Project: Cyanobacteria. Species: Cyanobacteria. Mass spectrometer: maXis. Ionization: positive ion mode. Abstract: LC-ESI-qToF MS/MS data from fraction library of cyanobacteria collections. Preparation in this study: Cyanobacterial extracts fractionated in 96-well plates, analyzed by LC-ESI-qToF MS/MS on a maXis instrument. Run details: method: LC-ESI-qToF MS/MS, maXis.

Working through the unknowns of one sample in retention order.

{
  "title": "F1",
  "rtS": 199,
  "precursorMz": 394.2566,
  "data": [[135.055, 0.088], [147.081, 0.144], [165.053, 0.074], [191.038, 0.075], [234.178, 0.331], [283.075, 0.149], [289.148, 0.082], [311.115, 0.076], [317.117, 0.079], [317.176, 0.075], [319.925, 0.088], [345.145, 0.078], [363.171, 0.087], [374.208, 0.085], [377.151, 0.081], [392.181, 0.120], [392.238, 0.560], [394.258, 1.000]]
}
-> Best ion formula, uncertain: C20H37NNaO5+. Another ion of the same compound would help confirm this.

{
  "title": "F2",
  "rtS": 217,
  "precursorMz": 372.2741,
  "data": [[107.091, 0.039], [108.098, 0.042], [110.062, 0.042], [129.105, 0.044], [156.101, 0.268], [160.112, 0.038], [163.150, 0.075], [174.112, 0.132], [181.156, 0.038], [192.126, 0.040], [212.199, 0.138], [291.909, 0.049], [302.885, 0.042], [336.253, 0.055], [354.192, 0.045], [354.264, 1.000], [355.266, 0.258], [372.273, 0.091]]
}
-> Best ion formula, uncertain: C20H38NO5+.
Peak formulas, by exact mass: 372.273 = C20H38NO5+ precursor | 354.264 = C20H36NO4+ (H2O lost) | 336.253 = C20H34NO3+ (2 H2O lost) | 212.199 = C13H26NO+ (C7H12O4 lost) | 174.112 = C8H16NO3+ (C12H22O2 lost) | 163.150 = C12H19+ | 156.101 = C8H14NO2+

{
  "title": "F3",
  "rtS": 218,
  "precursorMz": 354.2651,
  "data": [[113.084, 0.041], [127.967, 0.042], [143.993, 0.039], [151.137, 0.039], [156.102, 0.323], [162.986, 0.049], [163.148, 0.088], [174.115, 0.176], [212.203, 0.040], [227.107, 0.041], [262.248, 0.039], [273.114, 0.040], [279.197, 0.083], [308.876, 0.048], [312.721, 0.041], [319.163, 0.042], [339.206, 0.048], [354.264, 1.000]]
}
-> Best ion formula, uncertain: C20H36NO4+.

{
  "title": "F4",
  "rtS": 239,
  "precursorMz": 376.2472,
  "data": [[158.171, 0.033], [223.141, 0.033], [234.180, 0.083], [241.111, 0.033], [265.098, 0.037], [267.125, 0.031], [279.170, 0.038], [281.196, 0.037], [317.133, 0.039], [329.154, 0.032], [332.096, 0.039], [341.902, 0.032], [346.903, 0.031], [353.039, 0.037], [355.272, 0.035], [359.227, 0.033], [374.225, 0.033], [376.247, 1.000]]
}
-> Best ion formula, uncertain: C20H35NNaO4+. Another ion of the same compound would help confirm this.

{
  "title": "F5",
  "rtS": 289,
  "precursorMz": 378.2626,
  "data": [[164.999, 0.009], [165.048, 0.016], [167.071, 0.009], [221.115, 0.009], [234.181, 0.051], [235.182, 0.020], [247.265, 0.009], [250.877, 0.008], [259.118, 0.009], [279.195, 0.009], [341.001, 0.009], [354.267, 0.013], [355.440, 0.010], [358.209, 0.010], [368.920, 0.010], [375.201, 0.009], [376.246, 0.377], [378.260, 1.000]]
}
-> Best ion formula, uncertain: C20H37NNaO4+.

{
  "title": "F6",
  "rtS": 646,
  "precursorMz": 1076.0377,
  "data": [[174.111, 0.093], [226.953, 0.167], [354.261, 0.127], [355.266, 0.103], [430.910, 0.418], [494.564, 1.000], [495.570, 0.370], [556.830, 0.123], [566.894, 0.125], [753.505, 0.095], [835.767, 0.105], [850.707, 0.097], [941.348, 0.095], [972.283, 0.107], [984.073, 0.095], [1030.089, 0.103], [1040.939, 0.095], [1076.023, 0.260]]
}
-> Best ion formula, uncertain: C68H135N2O6+. Another ion of the same compound would help confirm this.
